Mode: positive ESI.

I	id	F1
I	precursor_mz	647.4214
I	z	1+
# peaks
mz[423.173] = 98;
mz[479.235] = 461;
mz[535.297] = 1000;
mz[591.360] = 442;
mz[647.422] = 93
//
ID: Neutral losses: C4H8 to 591.360. Formula candidates: C30H63O14+, score 0.39. Elutes at 52.0 min.

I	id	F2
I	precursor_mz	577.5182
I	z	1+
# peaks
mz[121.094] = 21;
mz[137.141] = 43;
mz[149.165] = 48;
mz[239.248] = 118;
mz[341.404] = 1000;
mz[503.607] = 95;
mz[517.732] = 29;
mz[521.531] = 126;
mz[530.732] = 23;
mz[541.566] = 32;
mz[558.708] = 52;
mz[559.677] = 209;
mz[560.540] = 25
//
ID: Ion formula C37H69O4+; adduct and structure open. This scan alone may not settle the call. Elutes at 52.0 min.

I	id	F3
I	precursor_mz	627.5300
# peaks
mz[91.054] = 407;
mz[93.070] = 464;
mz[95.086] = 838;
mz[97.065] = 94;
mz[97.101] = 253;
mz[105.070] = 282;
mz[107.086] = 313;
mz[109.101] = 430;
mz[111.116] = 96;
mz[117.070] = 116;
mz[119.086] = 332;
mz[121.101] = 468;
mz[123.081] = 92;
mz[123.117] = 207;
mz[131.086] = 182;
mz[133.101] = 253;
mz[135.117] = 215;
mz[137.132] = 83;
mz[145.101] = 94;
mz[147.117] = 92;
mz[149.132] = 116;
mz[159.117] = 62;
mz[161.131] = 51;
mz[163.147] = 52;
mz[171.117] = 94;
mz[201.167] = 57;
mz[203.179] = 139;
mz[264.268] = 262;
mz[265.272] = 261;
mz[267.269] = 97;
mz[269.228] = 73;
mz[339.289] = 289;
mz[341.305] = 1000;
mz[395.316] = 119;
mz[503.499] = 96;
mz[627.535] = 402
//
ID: Tentative composition C41H71O4+. Elutes at 51.5 min.
Annotated peaks: 91.054 C7H7+; 93.070 C7H9+; 95.086 C7H11+; 97.065 C6H9O+; 97.101 C7H13+; 105.070 C8H9+; 107.086 C8H11+; 109.101 C8H13+; 111.116 C8H15+; 117.070 C9H9+; 119.086 C9H11+; 121.101 C9H13+; 123.081 C8H11O+; 123.117 C9H15+; 131.086 C10H11+; 133.101 C10H13+; 135.117 C10H15+; 137.132 C10H17+; 145.101 C11H13+; 147.117 C11H15+; 149.132 C11H17+; 159.117 C12H15+; 161.131 C12H17+; 163.147 C12H19+; 171.117 C13H15+; 203.179 C15H23+; 267.269 C18H35O+; 269.228 C20H29+; 339.289 C21H39O3+; 341.305 C21H41O3+; 395.316 C24H43O4+; 627.535 C41H71O4+ (precursor)

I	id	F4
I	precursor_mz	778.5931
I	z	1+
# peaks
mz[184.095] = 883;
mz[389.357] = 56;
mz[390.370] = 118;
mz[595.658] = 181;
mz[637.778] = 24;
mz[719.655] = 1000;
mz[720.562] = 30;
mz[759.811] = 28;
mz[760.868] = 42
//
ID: Tentative composition C42H85NO9P+. This scan alone may not settle the call. Elutes at 51.8 min.

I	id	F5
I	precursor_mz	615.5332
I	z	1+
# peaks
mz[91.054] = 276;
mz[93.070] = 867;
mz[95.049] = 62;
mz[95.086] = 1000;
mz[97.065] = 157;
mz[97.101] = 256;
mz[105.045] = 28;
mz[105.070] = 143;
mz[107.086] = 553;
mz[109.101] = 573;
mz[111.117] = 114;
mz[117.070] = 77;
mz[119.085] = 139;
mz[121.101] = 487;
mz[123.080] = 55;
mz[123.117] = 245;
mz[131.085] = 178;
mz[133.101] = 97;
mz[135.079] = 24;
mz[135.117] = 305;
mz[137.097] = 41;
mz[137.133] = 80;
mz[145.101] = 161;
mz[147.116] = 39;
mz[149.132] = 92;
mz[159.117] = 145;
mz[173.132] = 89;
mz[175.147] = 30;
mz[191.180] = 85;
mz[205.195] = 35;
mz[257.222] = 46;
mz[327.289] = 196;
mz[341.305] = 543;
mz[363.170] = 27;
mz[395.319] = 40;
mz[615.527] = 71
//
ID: Tentative composition C40H71O4+. Likely class: Glycerolipids. Confidence 0.87. Elutes at 52.1 min.
Annotated peaks: 91.054 C7H7+; 93.070 C7H9+; 95.049 C6H7O+; 95.086 C7H11+; 97.065 C6H9O+; 97.101 C7H13+; 105.070 C8H9+; 107.086 C8H11+; 109.101 C8H13+; 111.117 C8H15+; 117.070 C9H9+; 119.085 C9H11+; 121.101 C9H13+; 123.080 C8H11O+; 123.117 C9H15+; 131.085 C10H11+; 133.101 C10H13+; 135.117 C10H15+; 137.097 C9H13O+; 137.133 C10H17+; 145.101 C11H13+; 149.132 C11H17+; 159.117 C12H15+; 173.132 C13H17+; 191.180 C14H23+; 327.289 C20H39O3+; 341.305 C21H41O3+

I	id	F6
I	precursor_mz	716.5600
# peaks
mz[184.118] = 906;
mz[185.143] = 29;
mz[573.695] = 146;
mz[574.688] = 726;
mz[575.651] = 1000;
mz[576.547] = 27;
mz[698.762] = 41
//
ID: Tentative composition C40H79NO7P+. This scan alone may not settle the call. Some main peaks are unassigned, so the spectrum may be mixed. Elutes at 52.4 min.

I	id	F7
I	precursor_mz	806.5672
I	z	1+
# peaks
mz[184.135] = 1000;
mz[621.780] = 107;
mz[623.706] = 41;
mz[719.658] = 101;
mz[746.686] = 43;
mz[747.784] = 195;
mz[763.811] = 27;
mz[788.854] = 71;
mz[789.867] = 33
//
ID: Ion formula C46H81NO8P+; adduct and structure open. This scan alone may not settle the call. Some main peaks are unassigned, so the spectrum may be mixed. Elutes at 52.4 min.

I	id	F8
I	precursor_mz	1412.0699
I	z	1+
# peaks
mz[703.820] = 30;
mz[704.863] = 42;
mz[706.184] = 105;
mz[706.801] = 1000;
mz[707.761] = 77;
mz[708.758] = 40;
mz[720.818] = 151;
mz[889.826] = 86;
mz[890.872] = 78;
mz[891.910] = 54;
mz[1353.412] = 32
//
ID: Ion formula C76H153N2O16P2+; adduct and structure open. This ion alone may not settle the call. Some main peaks are unassigned, so the spectrum may be mixed. Elutes at 52.0 min.

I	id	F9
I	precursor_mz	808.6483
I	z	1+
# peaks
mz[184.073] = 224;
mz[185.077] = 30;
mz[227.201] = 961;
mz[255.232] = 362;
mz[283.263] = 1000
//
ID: [M+NH4]+ of C44H86O11; probably CCCCCCCCCCCCCCCC(=O)OCCOCCOCCOCCOCCOCCOCCOCCOC(=O)CCCCCCCCCCC or a near isomer. Confidence 0.79. Elutes at 52.2 min.
Structure candidates for C44H86O11 [M+NH4]+, most likely first: CCCCCCCCCCCCCCCC(=O)OCCOCCOCCOCCOCCOCCOCCOCCOC(=O)CCCCCCCCCCC: 0.79; none of these: 0.21
Annotated peaks: 184.073 C9H12O4+•; 227.201 C14H27O2+; 255.232 C16H31O2+; 283.263 C18H35O2+

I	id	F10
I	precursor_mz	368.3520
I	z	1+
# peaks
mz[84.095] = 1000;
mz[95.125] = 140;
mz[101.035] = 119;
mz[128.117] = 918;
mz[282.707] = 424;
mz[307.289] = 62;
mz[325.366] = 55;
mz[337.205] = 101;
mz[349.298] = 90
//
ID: Tentative composition C23H46NO2+. Some main peaks are unassigned, so the spectrum may be mixed. Elutes at 52.1 min.

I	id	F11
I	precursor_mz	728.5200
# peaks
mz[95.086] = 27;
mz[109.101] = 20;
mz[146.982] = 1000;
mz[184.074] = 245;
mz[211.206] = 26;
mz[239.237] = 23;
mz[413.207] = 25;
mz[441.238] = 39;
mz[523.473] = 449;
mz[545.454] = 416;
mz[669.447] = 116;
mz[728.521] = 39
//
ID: Ion C38H76NNaO8P+, likely [M+Na]+ of C38H76NO8P; structure open. Likely class: Glycerophospholipids. Confidence 0.90. Elutes at 52.0 min.
Annotated peaks: 146.982 C2H5NaO4P+; 669.447 C35H67NaO8P+ (C3H9N lost); 728.521 C38H76NNaO8P+ (precursor)

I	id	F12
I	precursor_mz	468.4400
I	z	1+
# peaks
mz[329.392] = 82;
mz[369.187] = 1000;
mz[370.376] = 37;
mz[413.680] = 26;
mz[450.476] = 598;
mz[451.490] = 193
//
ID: Ion formula C29H58NO3+; adduct and structure open. This scan alone may not settle the call. Some main peaks are unassigned, so the spectrum may be mixed. Elutes at 52.2 min.

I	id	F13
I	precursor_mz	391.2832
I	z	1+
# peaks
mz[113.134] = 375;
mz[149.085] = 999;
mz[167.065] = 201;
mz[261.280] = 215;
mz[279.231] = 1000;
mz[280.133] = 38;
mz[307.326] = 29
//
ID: Tentative composition C24H39O4+. This scan alone may not settle the call. Some main peaks are unassigned, so the spectrum may be mixed. Elutes at 52.3 min.

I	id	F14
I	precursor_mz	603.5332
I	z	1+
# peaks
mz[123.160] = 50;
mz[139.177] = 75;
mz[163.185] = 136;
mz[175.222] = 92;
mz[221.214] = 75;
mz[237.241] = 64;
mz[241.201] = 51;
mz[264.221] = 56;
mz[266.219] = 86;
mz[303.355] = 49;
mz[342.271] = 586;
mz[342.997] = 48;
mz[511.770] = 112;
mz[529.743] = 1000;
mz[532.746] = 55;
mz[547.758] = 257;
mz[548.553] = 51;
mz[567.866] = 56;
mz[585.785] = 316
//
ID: Tentative composition C39H71O4+. Elutes at 52.1 min.

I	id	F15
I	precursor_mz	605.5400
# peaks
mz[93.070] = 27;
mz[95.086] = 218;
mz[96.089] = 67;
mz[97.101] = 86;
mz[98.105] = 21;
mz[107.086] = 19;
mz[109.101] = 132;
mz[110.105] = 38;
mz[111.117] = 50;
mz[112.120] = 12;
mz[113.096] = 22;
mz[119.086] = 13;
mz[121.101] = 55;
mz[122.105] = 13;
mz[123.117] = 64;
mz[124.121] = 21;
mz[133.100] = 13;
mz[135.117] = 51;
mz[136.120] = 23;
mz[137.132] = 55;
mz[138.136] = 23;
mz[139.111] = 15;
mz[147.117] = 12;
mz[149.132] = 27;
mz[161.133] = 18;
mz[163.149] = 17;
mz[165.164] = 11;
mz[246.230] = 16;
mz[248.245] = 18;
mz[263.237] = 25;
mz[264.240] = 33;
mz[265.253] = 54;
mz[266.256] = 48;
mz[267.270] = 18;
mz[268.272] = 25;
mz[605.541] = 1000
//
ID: Small ions: 165.164 C12H21+, 163.149 C12H19+, 161.133 C12H17+, 149.132 C11H17+, 147.117 C11H15+, 137.132 C10H17+, 135.117 C10H15+, 123.117 C9H15+, 121.101 C9H13+, 119.086 C9H11+, 111.117 C8H15+, 109.101 C8H13+, 107.086 C8H11+, 97.101 C7H13+, 95.086 C7H11+, 93.070 C7H9+. Elutes at 51.7 min.

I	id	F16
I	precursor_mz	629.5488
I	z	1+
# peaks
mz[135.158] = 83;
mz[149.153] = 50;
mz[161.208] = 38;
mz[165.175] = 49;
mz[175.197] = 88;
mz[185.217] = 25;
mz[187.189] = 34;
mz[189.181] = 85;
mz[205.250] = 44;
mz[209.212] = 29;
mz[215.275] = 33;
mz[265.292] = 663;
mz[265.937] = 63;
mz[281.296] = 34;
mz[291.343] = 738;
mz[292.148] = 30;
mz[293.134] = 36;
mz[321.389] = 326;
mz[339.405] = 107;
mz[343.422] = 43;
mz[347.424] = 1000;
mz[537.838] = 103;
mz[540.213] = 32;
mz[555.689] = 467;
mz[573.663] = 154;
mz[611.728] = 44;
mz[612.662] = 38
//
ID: Ion formula C41H73O4+; adduct and structure open. This scan alone may not settle the call. Elutes at 51.6 min.

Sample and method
Organism: Homo sapiens
Acquired on: LTQ Orbitrap Velos
Material: primary human airway epithelial cells
Method: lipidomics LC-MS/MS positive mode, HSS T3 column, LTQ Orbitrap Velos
Treatment: icMERS-CoV infection
Time: 36 h
Dataset: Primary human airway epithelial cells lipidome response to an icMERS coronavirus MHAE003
